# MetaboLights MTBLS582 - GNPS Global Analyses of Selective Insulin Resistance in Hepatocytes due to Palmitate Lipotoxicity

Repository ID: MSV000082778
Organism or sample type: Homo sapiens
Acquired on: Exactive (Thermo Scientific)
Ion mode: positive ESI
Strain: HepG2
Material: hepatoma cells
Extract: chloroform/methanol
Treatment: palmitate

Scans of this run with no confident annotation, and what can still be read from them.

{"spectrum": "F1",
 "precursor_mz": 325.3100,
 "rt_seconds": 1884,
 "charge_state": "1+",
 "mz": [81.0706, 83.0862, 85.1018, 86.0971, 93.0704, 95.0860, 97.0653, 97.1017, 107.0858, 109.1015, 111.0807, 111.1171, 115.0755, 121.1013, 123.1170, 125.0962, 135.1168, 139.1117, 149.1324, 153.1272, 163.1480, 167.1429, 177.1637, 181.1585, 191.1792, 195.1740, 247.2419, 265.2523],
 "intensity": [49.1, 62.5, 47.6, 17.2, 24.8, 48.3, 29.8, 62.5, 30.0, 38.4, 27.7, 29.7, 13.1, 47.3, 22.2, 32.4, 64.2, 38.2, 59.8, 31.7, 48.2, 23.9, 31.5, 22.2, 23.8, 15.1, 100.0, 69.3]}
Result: Fragments with one fitting formula: 125.0962 C8H13O+, 123.1170 C9H15+, 121.1013 C9H13+, 115.0755 C6H11O2+, 111.1171 C8H15+, 111.0807 C7H11O+, 109.1015 C8H13+, 107.0858 C8H11+, 97.1017 C7H13+, 97.0653 C6H9O+, 95.0860 C7H11+, 93.0704 C7H9+, 86.0971 C5H12N+, 85.1018 C6H13+, 83.0862 C6H11+, 81.0706 C6H9+. Commonly read as 86.0971 (leucine or isoleucine immonium), though other structures fit.

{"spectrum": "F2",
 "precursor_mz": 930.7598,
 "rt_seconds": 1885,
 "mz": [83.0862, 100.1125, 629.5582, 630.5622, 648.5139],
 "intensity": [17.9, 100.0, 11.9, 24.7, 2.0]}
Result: Fragments with one fitting formula: 100.1125 C6H14N+, 83.0862 C6H11+.

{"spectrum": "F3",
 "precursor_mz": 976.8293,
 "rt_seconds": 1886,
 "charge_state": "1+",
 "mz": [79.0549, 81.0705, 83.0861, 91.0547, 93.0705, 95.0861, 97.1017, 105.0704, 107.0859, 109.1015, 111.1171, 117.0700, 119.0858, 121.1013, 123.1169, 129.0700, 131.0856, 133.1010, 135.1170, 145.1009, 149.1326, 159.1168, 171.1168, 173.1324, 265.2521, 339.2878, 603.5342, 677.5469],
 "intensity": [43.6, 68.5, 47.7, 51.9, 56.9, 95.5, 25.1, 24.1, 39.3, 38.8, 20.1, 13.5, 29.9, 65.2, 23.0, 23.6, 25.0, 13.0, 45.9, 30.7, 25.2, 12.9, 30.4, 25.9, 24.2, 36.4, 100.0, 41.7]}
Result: The ion is C63H110NO6+. Class: Glycerolipids. Confidence 0.99.
Assigned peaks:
m/z 79.0549 C6H7+
m/z 81.0705 C6H9+
m/z 83.0861 C6H11+
m/z 91.0547 C7H7+
m/z 93.0705 C7H9+
m/z 95.0861 C7H11+
m/z 97.1017 C7H13+
m/z 105.0704 C8H9+
m/z 107.0859 C8H11+
m/z 109.1015 C8H13+
m/z 111.1171 C8H15+
m/z 117.0700 C9H9+
m/z 119.0858 C9H11+
m/z 121.1013 C9H13+
m/z 123.1169 C9H15+
m/z 129.0700 C10H9+
m/z 131.0856 C10H11+
m/z 133.1010 C10H13+
m/z 135.1170 C10H15+
m/z 145.1009 C11H13+
m/z 149.1326 C11H17+
m/z 159.1168 C12H15+
m/z 171.1168 C13H15+
m/z 173.1324 C13H17+
